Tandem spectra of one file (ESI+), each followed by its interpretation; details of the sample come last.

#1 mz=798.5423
71.074 (4), 81.071 (3), 83.086 (3), 86.097 (53, C5H12N+), 95.086 (3), 96.922 (5), 109.102 (2), 112.896 (13), 114.893 (4), 122.925 (6), 139.915 (7), 146.982 (3), 156.042 (3), 162.956 (100, C2H5KO4P+), 184.074 (23), 232.897 (3), 242.927 (2), 577.519 (5)
Identity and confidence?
A weak lead: PC 34:1, C42H82NO8P, [M+K]+. tR 753 s.

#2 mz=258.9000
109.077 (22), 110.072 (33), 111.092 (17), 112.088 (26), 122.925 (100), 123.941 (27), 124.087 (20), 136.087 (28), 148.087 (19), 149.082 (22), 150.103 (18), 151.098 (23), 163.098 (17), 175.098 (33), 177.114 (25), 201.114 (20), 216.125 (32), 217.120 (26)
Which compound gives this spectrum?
Formula: undetermined. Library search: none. tR 754 s.

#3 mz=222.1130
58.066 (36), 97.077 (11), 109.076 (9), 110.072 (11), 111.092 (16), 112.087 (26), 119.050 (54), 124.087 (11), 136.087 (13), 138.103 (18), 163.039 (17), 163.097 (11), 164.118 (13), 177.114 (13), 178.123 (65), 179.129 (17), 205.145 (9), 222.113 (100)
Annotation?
Likely formula C12H15NO3 ([M+H]+, ion C12H16NO3+). tR 754 s.

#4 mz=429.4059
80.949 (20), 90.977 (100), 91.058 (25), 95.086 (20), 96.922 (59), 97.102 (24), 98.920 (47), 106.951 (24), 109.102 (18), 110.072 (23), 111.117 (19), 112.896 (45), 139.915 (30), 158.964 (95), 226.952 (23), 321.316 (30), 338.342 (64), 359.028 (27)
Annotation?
Fragments with one fitting formula: 111.117 C8H15+, 110.072 C5H8N3+, 109.102 C8H13+, 97.102 C7H13+, 95.086 C7H11+. Commonly read as 110.072 (histidine immonium), though other structures fit. Formula: undetermined. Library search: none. tR 754 s.

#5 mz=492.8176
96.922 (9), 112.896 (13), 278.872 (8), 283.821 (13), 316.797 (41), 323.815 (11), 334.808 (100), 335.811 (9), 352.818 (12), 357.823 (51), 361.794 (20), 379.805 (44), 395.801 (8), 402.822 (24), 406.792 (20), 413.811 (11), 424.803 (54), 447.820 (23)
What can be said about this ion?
Reads as inorganic or metal-containing ion. tR 755 s.

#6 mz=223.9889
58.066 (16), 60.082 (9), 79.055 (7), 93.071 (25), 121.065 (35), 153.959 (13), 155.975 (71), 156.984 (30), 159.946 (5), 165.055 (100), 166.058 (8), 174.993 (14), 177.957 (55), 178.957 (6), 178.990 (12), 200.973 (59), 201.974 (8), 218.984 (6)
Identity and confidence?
Reads as inorganic or metal-containing ion. This scan alone may not settle the call. tR 756 s.

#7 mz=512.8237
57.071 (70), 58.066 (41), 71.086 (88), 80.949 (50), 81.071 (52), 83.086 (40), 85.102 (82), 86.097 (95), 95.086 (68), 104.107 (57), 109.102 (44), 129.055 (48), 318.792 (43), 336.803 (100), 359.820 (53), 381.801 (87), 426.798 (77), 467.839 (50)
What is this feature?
Fragments with one fitting formula: 109.102 C8H13+, 104.107 C5H14NO+, 95.086 C7H11+, 86.097 C5H12N+, 85.102 C6H13+, 83.086 C6H11+, 81.071 C6H9+, 71.086 C5H11+, 58.066 C3H8N+, 57.071 C4H9+. Commonly read as 104.107 (choline), though other structures fit. Formula: undetermined. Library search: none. tR 757 s.

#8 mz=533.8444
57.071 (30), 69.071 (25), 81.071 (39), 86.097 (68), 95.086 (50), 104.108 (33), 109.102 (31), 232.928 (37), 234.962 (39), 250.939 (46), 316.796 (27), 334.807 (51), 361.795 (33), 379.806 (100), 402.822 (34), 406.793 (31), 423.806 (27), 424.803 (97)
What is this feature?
Reads as inorganic or metal-containing ion. This scan alone may not settle the call. tR 757 s.

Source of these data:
Species: Mus musculus
Mass spectrometer: Q Exactive Plus
Sample metadata: treatment: imidacloprid; strain: Neuro-2a; material: cells
Dataset: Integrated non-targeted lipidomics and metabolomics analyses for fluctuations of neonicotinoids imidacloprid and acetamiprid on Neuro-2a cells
